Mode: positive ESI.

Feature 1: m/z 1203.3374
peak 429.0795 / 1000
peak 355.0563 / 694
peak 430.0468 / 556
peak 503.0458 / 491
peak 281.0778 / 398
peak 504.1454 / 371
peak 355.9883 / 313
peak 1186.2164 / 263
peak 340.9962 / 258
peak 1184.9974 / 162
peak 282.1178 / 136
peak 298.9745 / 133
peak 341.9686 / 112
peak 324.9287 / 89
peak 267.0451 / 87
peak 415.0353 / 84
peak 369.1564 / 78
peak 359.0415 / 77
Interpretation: Reads as siloxane background ion. This scan alone may not settle the call. Retention 1552 s.

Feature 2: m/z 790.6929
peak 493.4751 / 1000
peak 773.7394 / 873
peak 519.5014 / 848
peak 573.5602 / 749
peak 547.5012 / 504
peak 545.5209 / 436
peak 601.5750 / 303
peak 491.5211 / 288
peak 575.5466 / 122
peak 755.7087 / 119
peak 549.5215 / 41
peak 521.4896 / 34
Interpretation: The ion is C49H92NO6+. This scan alone may not settle the call. Retention 1564 s.

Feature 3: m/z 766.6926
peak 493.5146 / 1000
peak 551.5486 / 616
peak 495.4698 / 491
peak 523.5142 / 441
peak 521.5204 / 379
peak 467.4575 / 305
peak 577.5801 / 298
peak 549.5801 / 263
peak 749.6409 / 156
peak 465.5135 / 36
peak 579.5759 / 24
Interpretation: The ion is C47H92NO6+. This scan alone may not settle the call. Retention 1604 s.

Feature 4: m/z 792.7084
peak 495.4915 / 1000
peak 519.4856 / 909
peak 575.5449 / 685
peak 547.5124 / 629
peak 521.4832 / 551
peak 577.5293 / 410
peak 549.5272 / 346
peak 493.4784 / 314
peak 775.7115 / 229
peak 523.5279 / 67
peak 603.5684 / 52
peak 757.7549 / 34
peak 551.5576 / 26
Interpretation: The ion is C49H94NO6+. This scan alone may not settle the call. Retention 1604 s.

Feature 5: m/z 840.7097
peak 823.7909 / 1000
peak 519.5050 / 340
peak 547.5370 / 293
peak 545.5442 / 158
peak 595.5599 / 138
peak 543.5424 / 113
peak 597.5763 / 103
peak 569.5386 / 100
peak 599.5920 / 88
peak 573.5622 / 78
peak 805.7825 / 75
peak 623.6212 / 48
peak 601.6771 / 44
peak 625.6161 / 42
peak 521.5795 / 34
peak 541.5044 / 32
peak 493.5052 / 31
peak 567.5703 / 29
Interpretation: Tentative composition C53H94NO6+. This scan alone may not settle the call. Some main peaks are unassigned, so the spectrum may be mixed. Retention 1559 s.

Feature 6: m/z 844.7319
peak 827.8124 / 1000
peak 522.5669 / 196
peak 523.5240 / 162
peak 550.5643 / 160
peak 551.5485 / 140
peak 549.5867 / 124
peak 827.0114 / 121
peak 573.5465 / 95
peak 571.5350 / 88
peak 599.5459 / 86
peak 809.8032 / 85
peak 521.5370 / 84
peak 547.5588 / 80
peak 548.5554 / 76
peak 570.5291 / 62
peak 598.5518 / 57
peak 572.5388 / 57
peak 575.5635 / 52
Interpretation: The ion is C53H96NO6+. What was isolated is the M+2 isotope of that ion. Retention 1591 s.

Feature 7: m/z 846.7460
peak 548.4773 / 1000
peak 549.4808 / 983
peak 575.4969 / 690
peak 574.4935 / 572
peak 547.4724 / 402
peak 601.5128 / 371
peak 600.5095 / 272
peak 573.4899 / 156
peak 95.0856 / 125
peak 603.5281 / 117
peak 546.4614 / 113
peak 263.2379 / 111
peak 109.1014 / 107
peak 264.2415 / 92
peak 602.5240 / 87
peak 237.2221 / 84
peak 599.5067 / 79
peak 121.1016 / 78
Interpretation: The ion is C53H98NO6+. What was isolated is the M+2 isotope of that ion. Retention 1604 s.

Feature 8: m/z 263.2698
peak 132.1387 / 1000 (C7H18NO+ (C7H17NO lost))
peak 104.9923 / 25
peak 146.1543 / 21
Interpretation: Tentative composition C14H35N2O2+. Retention 1562 s.

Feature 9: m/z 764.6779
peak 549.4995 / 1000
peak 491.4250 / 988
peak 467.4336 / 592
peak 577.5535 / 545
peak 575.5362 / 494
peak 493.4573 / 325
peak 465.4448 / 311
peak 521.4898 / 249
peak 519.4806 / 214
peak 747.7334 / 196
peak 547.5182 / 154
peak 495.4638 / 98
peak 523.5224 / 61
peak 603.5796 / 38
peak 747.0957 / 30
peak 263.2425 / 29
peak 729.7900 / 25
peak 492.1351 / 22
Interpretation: Tentative composition C47H90NO6+. Retention 1570 s.

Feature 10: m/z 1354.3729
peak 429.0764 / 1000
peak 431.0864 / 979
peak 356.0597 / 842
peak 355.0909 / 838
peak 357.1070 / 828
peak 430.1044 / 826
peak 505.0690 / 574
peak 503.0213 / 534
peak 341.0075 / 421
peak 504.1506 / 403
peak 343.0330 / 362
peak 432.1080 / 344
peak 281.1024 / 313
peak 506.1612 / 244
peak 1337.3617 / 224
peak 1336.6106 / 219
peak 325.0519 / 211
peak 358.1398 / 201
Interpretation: Reads as siloxane background ion. This scan alone may not settle the call. Retention 1587 s.

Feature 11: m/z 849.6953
peak 849.6968 / 1000 (C53H94NaO6+ precursor)
peak 569.4564 / 161
peak 547.4746 / 139 (C35H63O4+)
peak 621.4879 / 83 (C39H66NaO4+)
peak 595.4724 / 73
peak 599.5059 / 64 (C39H67O4+)
peak 573.4897 / 54 (C37H65O4+)
peak 570.4601 / 45
peak 548.4777 / 39
peak 622.4916 / 28
peak 567.4414 / 23
peak 596.4752 / 22
peak 571.4728 / 21
peak 600.5099 / 19
peak 574.4935 / 17
peak 95.0856 / 16 (C7H11+)
peak 545.4586 / 16 (C35H61O4+)
peak 549.4890 / 14
Interpretation: Tentative composition C53H94NaO6+. Retention 1607 s.

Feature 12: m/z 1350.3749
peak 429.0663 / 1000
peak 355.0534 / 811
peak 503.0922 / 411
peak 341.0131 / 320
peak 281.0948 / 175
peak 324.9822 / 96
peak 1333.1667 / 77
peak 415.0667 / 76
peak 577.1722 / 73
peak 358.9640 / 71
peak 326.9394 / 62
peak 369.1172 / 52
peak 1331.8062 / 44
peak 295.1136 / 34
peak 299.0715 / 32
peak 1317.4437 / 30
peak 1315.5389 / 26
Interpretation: Reads as siloxane background ion. This scan alone may not settle the call. Retention 1587 s.

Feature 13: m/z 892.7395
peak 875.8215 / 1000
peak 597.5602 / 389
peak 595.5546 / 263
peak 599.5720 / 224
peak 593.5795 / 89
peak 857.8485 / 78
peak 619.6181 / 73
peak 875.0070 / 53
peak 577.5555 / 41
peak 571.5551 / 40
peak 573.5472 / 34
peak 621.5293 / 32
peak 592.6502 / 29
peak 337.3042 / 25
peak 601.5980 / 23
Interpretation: The ion is C57H98NO6+. This scan alone may not settle the call. Retention 1566 s.

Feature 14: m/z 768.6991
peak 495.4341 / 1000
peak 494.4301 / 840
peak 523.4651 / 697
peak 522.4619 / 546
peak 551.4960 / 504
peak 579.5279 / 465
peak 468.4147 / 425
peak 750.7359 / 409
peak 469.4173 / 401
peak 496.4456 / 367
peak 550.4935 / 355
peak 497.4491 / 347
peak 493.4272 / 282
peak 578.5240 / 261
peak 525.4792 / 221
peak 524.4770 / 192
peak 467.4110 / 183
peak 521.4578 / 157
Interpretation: Tentative composition C47H92NO6+. What was isolated is the M+2 isotope of that ion. Retention 1597 s.

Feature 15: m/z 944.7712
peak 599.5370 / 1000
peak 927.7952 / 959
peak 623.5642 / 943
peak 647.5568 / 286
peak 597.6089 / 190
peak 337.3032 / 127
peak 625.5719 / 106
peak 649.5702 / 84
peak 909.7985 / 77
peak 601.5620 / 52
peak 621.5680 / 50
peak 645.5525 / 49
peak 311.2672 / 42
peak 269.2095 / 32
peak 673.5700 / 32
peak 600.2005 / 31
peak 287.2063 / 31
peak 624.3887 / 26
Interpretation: The ion is C61H102NO6+. This scan alone may not settle the call. Retention 1592 s.

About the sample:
Organism: Homo sapiens
MS platform: LTQ Velos ETD
This injection: method: LC-MS/MS lipidomics positive mode; material: blood plasma; clinical group: reference population, no known metabolic disease
Data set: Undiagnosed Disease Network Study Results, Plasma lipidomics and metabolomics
